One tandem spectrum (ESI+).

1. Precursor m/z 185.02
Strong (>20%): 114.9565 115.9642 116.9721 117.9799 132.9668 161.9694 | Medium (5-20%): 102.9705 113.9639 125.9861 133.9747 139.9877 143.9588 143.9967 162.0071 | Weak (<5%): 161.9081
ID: Reads as inorganic or metal-containing ion. Estimated probability 0.80. It comes off at 698 s.

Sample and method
Organisms in the study include: Homo sapiens, Felis catus
Instrument: qExactive
Method: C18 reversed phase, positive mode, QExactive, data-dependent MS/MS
Extract: 70% methanol swab extract
Project: Fermentation Festival Samples GNPS
Keywords: Fermentation
